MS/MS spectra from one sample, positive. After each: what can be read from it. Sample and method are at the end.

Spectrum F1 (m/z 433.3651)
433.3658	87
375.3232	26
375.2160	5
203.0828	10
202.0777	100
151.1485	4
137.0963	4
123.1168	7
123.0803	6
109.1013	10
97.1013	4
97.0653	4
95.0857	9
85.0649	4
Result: Formula candidates: C26H50NaO3+, score 0.08. By mass alone: 123.1168 C9H15+, 109.1013 C8H13+, 95.0857 C7H11+. It comes off at 682 s.

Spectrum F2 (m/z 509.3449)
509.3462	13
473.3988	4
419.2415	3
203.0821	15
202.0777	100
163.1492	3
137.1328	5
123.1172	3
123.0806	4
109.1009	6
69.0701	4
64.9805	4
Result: By mass alone: 137.1328 C10H17+, 109.1009 C8H13+. It comes off at 683 s.

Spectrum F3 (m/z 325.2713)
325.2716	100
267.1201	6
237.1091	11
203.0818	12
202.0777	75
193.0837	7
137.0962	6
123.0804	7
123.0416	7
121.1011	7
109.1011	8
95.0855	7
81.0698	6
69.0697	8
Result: By mass alone: 109.1011 C8H13+, 95.0855 C7H11+, 81.0698 C6H9+, 69.0697 C5H9+. It comes off at 680 s.

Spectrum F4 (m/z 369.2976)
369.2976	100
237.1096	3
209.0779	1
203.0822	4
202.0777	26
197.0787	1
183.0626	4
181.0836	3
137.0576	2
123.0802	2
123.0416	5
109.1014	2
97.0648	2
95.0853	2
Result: Tentative composition C20H42NaO4+. Another ion of the same compound would help confirm this. It comes off at 681 s.

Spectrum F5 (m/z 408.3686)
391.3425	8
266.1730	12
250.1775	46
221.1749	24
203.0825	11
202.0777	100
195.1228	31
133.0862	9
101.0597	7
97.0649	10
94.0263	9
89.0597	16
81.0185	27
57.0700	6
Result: C22H50NO5+; most likely C22H46O5 as [M+NH4]+. No structure assigned. This scan alone may not settle the call. Estimated probability 0.78. It comes off at 681 s.
Peak formulas, by exact mass: m/z 57.0700 C4H9+ | m/z 81.0185 CH5O4+ | m/z 97.0649 C6H9O+ | m/z 101.0597 C5H9O2+ | m/z 195.1228 C8H19O5+ | m/z 221.1749 C11H25O4+ | m/z 391.3425 C22H47O5+ (NH3 lost)
Candidates for C22H46O5 [M+NH4]+, with the chance of each: 2-[2-[2-(2-tetradecoxyethoxy)ethoxy]ethoxy]ethanol, CCCCCCCCCCCCCCOCCOCCOCCOCCO 0.17 | something else 0.83

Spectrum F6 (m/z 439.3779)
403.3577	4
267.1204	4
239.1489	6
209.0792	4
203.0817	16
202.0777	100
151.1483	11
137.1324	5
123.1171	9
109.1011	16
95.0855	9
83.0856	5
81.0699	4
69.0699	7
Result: Tentative composition C27H51O4+. It comes off at 677 s.

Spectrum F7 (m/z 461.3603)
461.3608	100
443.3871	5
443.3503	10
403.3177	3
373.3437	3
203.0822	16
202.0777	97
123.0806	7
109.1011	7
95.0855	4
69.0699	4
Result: Formula candidates: C27H50NaO4+, score 0.19. Mass differences fit H2O to 443.3503. By mass alone: 109.1011 C8H13+. It comes off at 677 s.

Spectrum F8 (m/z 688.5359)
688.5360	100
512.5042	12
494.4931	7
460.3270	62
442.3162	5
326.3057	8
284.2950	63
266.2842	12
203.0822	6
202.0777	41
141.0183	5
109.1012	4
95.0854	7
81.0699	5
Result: Tentatively alpha-glucuronyl ceramide, CCCCCCCCCCCCCCCC(O)C(COC1OC(C(=O)O)C(O)C(O)C1O)NC(=O)CCCCCCCCCCCCC or a related isomer (C38H73NO9, [M+H]+). Estimated probability 0.69. It comes off at 678 s.
Peak formulas, by exact mass: m/z 81.0699 C6H9+ | m/z 95.0854 C7H11+ | m/z 109.1012 C8H13+ | m/z 141.0183 C6H5O4+ | m/z 266.2842 C18H36N+ | m/z 284.2950 C18H38NO+ | m/z 326.3057 C20H40NO2+ | m/z 442.3162 C24H44NO6+ | m/z 460.3270 C24H46NO7+ | m/z 494.4931 C32H64NO2+ | m/z 512.5042 C32H66NO3+ | m/z 688.5360 C38H74NO9+ (precursor)
Candidates for C38H73NO9 [M+H]+, with the chance of each: alpha-glucuronyl ceramide, CCCCCCCCCCCCCCCC(O)C(COC1OC(C(=O)O)C(O)C(O)C1O)NC(=O)CCCCCCCCCCCCC 0.69 | CCCCCCCCCCCCCCCC(O)C(NC(=O)CCCCCCCCCCCCC)C(O)C1OC(C(=O)O)C(O)C(O)C1O 0.03 | something else 0.28

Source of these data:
Listed for the study as a whole: Synechococcus, environmental samples
Instrument: Orbitrap Exploris 480
Sample metadata: material: DOM extract with high algal extract (45 ug); method: Pos mode, MS2, Orbitrap Exploris 480, C18
Study: DOM Interlab Ring Trial LCMS - Lab 26
